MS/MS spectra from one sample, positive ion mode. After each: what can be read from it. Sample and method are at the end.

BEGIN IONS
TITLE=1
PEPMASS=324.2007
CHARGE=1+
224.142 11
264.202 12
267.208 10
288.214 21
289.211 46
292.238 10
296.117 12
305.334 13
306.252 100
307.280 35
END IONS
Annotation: Tentative composition C14H30NO7+. Another ion of the same compound would help confirm this. Some main peaks are unassigned, so the spectrum may be mixed. It comes off at 193 s.

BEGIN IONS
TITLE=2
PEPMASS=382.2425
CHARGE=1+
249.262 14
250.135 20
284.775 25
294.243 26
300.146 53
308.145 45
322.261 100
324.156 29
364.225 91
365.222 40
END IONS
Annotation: Tentative composition C17H36NO8+. Another ion of the same compound would help confirm this. Some main peaks are unassigned, so the spectrum may be mixed. It comes off at 200 s.

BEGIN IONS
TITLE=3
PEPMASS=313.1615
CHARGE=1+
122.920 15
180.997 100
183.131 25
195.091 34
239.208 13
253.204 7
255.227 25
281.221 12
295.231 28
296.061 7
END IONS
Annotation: Tentative composition C14H26NaO6+. A better scan would help confirm this. Some main peaks are unassigned, so the spectrum may be mixed. It comes off at 207 s.

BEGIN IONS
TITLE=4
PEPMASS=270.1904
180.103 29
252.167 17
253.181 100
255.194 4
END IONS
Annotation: Tentative composition C11H28NO6+. Another ion of the same compound would help confirm this. Some main peaks are unassigned, so the spectrum may be mixed. It comes off at 237 s.

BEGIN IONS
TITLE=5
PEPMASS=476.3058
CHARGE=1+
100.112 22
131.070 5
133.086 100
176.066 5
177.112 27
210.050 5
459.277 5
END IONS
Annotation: Tentative composition C20H46NO11+. (p = 0.65). It comes off at 237 s.
Assigned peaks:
- 131.070 C6H11O3+
- 133.086 C6H13O3+
- 177.112 C8H17O4+

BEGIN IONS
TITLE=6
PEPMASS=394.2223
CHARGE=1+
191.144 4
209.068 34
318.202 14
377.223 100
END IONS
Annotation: Tentative composition C21H32NO6+. A better scan would help confirm this. It comes off at 297 s.

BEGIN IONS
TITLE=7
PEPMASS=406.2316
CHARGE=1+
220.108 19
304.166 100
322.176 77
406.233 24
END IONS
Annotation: Formula candidates: C21H32N3O5+ (100% of fragment height). If right, neutral C21H31N3O5, [M+H]+. Under C21H32N3O5+: peaks explained: 322.176 C16H24N3O4+, 304.166 C16H22N3O3+, 220.108 C11H14N3O2+. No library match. It comes off at 305 s.

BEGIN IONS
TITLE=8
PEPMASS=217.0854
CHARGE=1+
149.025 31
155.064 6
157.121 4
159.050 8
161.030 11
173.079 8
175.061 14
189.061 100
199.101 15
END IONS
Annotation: Tentative composition C13H13O3+. A better scan would help confirm this. Some main peaks are unassigned, so the spectrum may be mixed. It comes off at 359 s.

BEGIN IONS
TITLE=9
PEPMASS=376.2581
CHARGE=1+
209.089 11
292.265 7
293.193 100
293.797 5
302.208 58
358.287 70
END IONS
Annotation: Tentative composition C21H34N3O3+. Another ion of the same compound would help confirm this. It comes off at 451 s.

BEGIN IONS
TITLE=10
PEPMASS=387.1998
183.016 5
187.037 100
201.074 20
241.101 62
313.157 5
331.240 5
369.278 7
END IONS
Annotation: Ion formula C19H31O8+; adduct and structure open. A better scan would help confirm this. It comes off at 462 s.

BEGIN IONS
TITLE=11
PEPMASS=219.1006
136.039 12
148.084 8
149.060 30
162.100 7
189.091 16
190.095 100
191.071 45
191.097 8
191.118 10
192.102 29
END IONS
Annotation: Tentative composition C13H15O3+. Another ion of the same compound would help confirm this. It comes off at 468 s.

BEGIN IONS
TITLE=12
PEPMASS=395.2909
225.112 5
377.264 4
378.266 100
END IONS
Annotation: Tentative composition C23H35N6+. A better scan would help confirm this. (p = 0.75). It comes off at 480 s.
Assigned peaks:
- 378.266 C23H32N5+ loss of NH3

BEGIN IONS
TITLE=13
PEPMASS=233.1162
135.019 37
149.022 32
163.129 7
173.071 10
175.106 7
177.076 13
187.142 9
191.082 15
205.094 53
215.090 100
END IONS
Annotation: Ion formula C14H17O3+; adduct and structure open. A better scan would help confirm this. Some main peaks are unassigned, so the spectrum may be mixed. It comes off at 507 s.

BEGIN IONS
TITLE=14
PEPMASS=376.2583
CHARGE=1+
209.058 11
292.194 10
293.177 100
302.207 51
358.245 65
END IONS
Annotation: Tentative composition C21H34N3O3+. Another ion of the same compound would help confirm this. It comes off at 516 s.

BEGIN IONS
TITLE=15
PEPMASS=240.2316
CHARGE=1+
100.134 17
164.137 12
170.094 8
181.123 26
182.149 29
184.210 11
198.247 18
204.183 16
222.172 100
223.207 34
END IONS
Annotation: Tentative composition C15H30NO+. Some main peaks are unassigned, so the spectrum may be mixed. It comes off at 555 s.

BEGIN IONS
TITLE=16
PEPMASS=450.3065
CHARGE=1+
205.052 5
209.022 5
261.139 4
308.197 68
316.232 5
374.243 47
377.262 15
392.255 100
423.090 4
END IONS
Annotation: No formula scored well. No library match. It comes off at 579 s.

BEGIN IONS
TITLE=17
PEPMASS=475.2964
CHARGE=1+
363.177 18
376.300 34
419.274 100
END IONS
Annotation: Formula candidates: C27H43N2O3S+ (67% of fragment height). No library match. It comes off at 581 s.

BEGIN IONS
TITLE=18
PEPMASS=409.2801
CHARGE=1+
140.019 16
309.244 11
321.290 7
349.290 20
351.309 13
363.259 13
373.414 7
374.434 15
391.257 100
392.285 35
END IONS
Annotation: Tentative composition C21H37N4O4+. Another ion of the same compound would help confirm this. Some main peaks are unassigned, so the spectrum may be mixed. It comes off at 596 s.

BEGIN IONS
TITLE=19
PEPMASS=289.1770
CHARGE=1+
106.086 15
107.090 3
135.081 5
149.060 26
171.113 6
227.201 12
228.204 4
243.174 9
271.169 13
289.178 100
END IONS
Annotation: Low-mass fragments fit 171.113 C8H15N2O2+, 135.081 C9H11O+, 106.086 C4H12NO2+. No formula scored well. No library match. It comes off at 597 s.

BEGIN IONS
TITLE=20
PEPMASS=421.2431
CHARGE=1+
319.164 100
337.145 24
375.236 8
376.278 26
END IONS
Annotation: Tentative composition C21H33N4O5+. (p = 0.53). It comes off at 607 s.
Assigned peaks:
- 319.164 C17H23N2O4+
Candidates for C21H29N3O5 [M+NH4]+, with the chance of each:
- CC(C)NC(=O)NCC1OC(Cc2cc(COc3ccccc3)on2)CCC1O: 13%
- not listed: 87%

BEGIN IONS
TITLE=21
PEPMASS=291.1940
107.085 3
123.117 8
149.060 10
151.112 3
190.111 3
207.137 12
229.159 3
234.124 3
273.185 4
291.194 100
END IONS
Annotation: Losses from the precursor: H2O to 273.185. Low-mass fragments fit 151.112 C10H15O+, 123.117 C9H15+, 107.085 C8H11+. No formula scored well. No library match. It comes off at 608 s.

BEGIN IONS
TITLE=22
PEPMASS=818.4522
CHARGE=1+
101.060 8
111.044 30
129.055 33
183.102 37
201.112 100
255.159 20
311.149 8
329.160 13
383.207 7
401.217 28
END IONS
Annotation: [M+NH4]+ of C40H64O16; best candidate, uncertain: O=C1CCCCC(=O)OCCCCOC(=O)CCCCC(=O)OCCCCOC(=O)CCCCC(=O)OCCCCOC(=O)CCCCC(=O)OCCCCO1. (p = 0.61). It comes off at 627 s.
Assigned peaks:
- 101.060 C5H9O2+
- 111.044 C6H7O2+
- 129.055 C6H9O3+
- 183.102 C10H15O3+
- 201.112 C10H17O4+
- 255.159 C14H23O4+
- 311.149 C16H23O6+
- 329.160 C16H25O7+
- 383.207 C20H31O7+
- 401.217 C20H33O8+
Candidates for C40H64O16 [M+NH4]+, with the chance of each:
- O=C1CCCCC(=O)OCCCCOC(=O)CCCCC(=O)OCCCCOC(=O)CCCCC(=O)OCCCCOC(=O)CCCCC(=O)OCCCCO1: 61%
- not listed: 39%

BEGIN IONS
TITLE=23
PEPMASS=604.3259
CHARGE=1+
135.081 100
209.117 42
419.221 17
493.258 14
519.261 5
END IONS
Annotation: C36H46NO7+; most likely C36H42O7 as [M+NH4]+. No structure assigned. (p = 0.72). It comes off at 630 s.
Assigned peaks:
- 135.081 C9H11O+
- 209.117 C12H17O3+
- 419.221 C27H31O4+
- 493.258 C30H37O6+
Candidates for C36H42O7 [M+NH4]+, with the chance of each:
- CC(C)(c1ccc(O)cc1)c1ccc(OCC(O)COc2ccc(C(C)(C)c3ccc(OCC(O)CO)cc3)cc2)cc1: 53%
- not listed: 47%

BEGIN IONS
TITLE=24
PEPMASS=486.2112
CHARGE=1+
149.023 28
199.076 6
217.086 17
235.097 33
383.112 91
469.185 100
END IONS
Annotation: C26H32NO8+; most likely C26H28O8 as [M+NH4]+. No structure assigned. (p = 0.79). It comes off at 715 s.
Assigned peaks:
- 149.023 C8H5O3+
- 199.076 C13H11O2+
- 217.086 C13H13O3+
- 235.097 C13H15O4+
- 383.112 C21H19O7+
- 469.185 C26H29O8+ loss of NH3
Candidates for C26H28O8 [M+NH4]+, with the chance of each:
- CC1(C)COC(=O)c2ccc(cc2)C(=O)OCC(C)(C)COC(=O)c2ccc(cc2)C(=O)OC1: 23%
- CC1(C)COC(=O)c2cccc(c2)C(=O)OCC(C)(C)COC(=O)c2cccc(c2)C(=O)OC1: 20%
- CC1(C)COC(=O)c2ccccc2C(=O)OCC(C)(C)COC(=O)c2ccccc2C(=O)OC1: 17%
- O=C1OCCCCCOC(=O)c2ccc(cc2)C(=O)OCCCCCOC(=O)c2ccc1cc2: 4%
- not listed: 36%

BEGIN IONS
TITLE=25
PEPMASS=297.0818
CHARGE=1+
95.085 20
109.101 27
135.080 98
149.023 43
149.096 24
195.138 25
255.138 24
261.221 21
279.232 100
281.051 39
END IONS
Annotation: Low-mass fragments fit 95.085 C7H11+. No formula scored well. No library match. It comes off at 733 s.

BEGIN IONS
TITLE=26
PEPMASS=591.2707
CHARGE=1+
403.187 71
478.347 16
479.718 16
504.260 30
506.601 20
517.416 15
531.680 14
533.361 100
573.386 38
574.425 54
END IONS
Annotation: Tentative composition C36H40NaO6+. Another ion of the same compound would help confirm this. It comes off at 760 s.

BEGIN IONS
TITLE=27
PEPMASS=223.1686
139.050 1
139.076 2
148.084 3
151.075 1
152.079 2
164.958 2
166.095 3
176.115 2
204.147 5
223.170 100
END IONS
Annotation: No formula scored well. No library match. It comes off at 774 s.

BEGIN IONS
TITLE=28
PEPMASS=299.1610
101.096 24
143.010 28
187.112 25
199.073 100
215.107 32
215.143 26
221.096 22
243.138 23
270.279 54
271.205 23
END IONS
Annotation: Tentative composition C17H24NaO3+. Another ion of the same compound would help confirm this. (p = 0.51). It comes off at 833 s.
Assigned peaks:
- 101.096 C6H13O+
- 143.010 C7H4NaO2+
- 187.112 C13H15O+
- 199.073 C11H12NaO2+
- 215.107 C14H15O2+ loss of C3H9NaO
- 215.143 C15H19O+ loss of C2H5NaO2
- 243.138 C16H19O2+ loss of CH5NaO

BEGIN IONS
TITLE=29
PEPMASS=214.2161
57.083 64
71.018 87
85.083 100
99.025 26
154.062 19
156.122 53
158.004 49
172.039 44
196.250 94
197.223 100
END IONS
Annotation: No formula scored well. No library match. It comes off at 844 s.

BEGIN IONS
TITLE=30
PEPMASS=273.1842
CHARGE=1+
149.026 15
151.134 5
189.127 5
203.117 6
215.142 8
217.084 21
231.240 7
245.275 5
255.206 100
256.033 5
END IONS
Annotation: Tentative composition C18H25O2+. Another ion of the same compound would help confirm this. Some main peaks are unassigned, so the spectrum may be mixed. It comes off at 850 s.

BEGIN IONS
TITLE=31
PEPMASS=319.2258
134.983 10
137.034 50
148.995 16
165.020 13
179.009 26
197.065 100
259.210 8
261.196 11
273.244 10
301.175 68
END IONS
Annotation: Ion formula C20H31O3+; adduct and structure open. A better scan would help confirm this. Some main peaks are unassigned, so the spectrum may be mixed. It comes off at 860 s.

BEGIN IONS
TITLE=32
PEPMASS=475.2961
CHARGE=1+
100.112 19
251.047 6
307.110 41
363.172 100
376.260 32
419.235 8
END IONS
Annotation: [M+H]+ of C28H43O4P; best candidate, uncertain: bis(2,4-ditert-butylphenyl) hydrogen phosphate, CC(C)(C)c1ccc(OP(=O)(O)Oc2ccc(C(C)(C)C)cc2C(C)(C)C)c(C(C)(C)C)c1. Likely class: Organic phosphoric acids and derivatives. A better scan would help confirm this. (p = 0.54). It comes off at 907 s.
Assigned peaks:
- 251.047 C12H12O4P+
- 307.110 C16H20O4P+
- 363.172 C20H28O4P+
- 419.235 C24H36O4P+ loss of C4H8
Candidates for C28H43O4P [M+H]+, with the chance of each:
- bis(2,4-ditert-butylphenyl) hydrogen phosphate, CC(C)(C)c1ccc(OP(=O)(O)Oc2ccc(C(C)(C)C)cc2C(C)(C)C)c(C(C)(C)C)c1: 54%
- not listed: 46%

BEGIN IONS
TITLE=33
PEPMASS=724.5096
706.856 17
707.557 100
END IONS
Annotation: Tentative composition C37H72NO12+. What was isolated is the M+2 isotope of that ion. It comes off at 946 s.

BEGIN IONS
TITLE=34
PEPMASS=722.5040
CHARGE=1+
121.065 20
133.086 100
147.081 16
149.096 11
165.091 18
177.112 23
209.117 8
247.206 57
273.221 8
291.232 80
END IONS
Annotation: Tentatively CCCCCCCCCc1ccc(OCCOCCOCCOCCOCCOCCOCCOCCOCCOCCOCCO)cc1 or a related isomer (C37H68O12, [M+NH4]+). (p = 0.53). It comes off at 948 s.
Assigned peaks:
- 121.065 C8H9O+
- 133.086 C6H13O3+
- 147.081 C10H11O+
- 149.096 C10H13O+
- 165.091 C10H13O2+
- 177.112 C8H17O4+
- 209.117 C12H17O3+
- 247.206 C17H27O+
- 273.221 C19H29O+
- 291.232 C19H31O2+
Candidates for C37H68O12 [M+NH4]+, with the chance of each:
- CCCCCCCCCc1ccc(OCCOCCOCCOCCOCCOCCOCCOCCOCCOCCOCCO)cc1: 39%
- CCCCCCC(C)(C)c1ccc(OCCOCCOCCOCCOCCOCCOCCOCCOCCOCCOCCO)cc1: 5%
- CCC(C)CCC(CC)c1ccc(OCCOCCOCCOCCOCCOCCOCCOCCOCCOCCOCCO)cc1: 5%
- CCCCCC(C)(CC)c1ccc(OCCOCCOCCOCCOCCOCCOCCOCCOCCOCCOCCO)cc1: 4%
- not listed: 47%

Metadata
Organism or sample type: Homo sapiens
MS platform: LTQ Orbitrap Velos
This injection: material: Calu-3 2B4 cells; treatment: MERS-CoV delta16 mutant infection; method: lipidomics, positive mode; time: 0 hours
Project: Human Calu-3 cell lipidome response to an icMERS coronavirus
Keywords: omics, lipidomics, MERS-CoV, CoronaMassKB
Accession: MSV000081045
